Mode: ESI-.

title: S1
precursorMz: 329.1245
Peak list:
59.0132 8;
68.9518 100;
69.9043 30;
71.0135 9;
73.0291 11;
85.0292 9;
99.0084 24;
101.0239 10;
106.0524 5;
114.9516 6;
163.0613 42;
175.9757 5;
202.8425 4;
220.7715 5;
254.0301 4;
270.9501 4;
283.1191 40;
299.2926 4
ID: Tentative composition C15H21O8-. Some main peaks are unassigned, so the spectrum may be mixed.

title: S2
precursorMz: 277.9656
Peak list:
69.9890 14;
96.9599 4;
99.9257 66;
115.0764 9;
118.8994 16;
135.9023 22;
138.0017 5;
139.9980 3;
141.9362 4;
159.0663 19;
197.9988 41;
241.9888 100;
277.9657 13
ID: Neutral losses: HCl to 241.9888, HPO3 to 197.9988.

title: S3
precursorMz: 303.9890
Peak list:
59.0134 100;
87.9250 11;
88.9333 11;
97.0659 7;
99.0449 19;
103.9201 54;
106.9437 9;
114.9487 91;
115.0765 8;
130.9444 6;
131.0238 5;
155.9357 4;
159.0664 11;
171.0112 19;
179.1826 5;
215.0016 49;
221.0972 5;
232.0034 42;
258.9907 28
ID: Unknown.

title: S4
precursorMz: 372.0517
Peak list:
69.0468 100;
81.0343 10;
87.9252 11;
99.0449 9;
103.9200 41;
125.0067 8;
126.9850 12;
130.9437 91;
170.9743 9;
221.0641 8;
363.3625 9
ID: Not annotated.

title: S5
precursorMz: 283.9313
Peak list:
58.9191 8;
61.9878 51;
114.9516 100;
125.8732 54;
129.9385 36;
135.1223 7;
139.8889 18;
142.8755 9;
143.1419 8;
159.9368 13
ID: Likely inorganic or metal-containing ion.

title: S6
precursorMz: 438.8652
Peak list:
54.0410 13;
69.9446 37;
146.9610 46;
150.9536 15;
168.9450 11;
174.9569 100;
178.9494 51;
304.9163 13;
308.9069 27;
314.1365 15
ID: Likely inorganic or metal-containing ion.

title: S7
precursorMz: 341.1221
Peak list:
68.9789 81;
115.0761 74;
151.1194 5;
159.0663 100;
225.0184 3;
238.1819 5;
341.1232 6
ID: Unassigned.

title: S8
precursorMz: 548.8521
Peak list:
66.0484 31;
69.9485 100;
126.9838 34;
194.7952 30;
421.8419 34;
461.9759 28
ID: Likely inorganic or metal-containing ion.

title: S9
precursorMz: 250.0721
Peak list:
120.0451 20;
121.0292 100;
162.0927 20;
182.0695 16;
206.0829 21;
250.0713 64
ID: [M-H]- of C12H13NO5, probably 2-(phenylcarbonylamino)pentanedioic acid, O=C(O)CCC(NC(=O)c1ccccc1)C(=O)O. Likely class: Carboxylic acids and derivatives.
Candidates for C12H13NO5 [M-H]-, with the chance of each: 2-(phenylcarbonylamino)pentanedioic acid, O=C(O)CCC(NC(=O)c1ccccc1)C(=O)O (0.80); something else (0.20)
Peaks: 120.0451 = C7H6NO- (*NC(=O)c1ccccc1); 121.0292 = C7H5O2- loss of C5H7NO3; 162.0927 = C10H12NO- loss of C2O4; 206.0829 = C11H12NO3- loss of CO2; 250.0713 = C12H12NO5- (precursor)

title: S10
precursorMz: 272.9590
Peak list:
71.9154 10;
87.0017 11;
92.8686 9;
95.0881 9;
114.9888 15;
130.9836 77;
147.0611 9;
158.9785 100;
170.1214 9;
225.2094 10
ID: Likely inorganic or metal-containing ion.

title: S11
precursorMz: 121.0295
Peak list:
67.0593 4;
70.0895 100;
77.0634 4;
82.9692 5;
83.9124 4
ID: Tentative composition C7H5O2-. Some main peaks are unassigned, so the spectrum may be mixed.

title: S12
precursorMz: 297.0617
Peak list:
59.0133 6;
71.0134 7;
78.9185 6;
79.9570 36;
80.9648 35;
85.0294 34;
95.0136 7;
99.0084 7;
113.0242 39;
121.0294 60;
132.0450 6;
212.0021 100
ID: Ion formula C13H13O8-; adduct and structure open. Some main peaks are unassigned, so the spectrum may be mixed.

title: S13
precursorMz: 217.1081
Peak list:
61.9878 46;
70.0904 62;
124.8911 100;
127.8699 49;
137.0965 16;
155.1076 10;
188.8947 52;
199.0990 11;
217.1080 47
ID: Tentative composition C10H17O5-. Some main peaks are unassigned, so the spectrum may be mixed.

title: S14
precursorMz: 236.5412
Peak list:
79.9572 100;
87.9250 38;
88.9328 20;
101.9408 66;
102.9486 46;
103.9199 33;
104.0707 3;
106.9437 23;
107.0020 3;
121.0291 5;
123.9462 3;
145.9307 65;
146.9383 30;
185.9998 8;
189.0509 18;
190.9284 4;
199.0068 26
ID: Likely inorganic or metal-containing ion.

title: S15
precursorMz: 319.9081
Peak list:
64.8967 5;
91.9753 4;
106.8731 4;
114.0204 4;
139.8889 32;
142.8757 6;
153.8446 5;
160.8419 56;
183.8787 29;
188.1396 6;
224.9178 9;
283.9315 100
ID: Likely inorganic or metal-containing ion.

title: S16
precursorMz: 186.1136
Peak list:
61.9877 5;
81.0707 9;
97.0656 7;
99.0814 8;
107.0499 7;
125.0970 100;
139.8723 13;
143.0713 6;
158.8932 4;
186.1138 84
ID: [M-H]- of C9H17NO3; best candidate, uncertain: 9-amino-9-oxononanoic acid, NC(=O)CCCCCCCC(=O)O.
Candidates for C9H17NO3 [M-H]-, with the chance of each: 9-amino-9-oxononanoic acid, NC(=O)CCCCCCCC(=O)O (0.58); 8-amino-2-methyl-8-oxooctanoic acid, CC(CCCCCC(N)=O)C(=O)O (0.04); something else (0.38)
Peaks: 81.0707 = C6H9- loss of C3H7NO3; 97.0656 = C6H9O- loss of C3H7NO2; 99.0814 = C6H11O- loss of C3H5NO2; 107.0499 = C7H7O- loss of C2H9NO2; 125.0970 = C8H13O- loss of CH3NO2; 143.0713 = C7H11O3- loss of C2H5N; 186.1138 = C9H16NO3- (precursor)

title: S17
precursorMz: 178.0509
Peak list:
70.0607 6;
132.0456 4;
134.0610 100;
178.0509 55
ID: [M-H]- of C9H9NO3; best candidate, uncertain: Hippuric acid, O=C(O)CNC(=O)c1ccccc1.
Candidates for C9H9NO3 [M-H]-, with the chance of each: Hippuric acid, O=C(O)CNC(=O)c1ccccc1 (0.69); something else (0.31)
Peaks: 134.0610 = C8H8NO- loss of CO2; 178.0509 = C9H8NO3- (precursor)

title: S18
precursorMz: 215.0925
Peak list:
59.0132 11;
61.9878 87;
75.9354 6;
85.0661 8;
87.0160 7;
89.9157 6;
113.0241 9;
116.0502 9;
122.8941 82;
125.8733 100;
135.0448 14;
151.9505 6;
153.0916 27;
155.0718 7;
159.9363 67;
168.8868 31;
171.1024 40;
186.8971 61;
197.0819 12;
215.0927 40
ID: Tentative composition C10H15O5-. Some main peaks are unassigned, so the spectrum may be mixed.

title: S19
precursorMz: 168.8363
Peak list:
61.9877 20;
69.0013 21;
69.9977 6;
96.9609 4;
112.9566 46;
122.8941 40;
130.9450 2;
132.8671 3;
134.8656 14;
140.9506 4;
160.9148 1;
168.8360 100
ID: Likely inorganic or metal-containing ion.

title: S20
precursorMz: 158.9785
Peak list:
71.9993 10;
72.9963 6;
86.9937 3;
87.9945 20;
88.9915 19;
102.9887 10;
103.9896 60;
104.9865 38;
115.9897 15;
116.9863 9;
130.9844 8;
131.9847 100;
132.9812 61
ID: Likely inorganic or metal-containing ion.

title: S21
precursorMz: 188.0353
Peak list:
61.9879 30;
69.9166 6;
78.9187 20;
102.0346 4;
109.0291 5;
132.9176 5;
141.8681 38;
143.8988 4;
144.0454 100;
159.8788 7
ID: Neutral losses: CO2 to 144.0454.

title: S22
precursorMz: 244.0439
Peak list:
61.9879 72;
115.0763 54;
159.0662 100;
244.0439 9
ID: Unassigned.
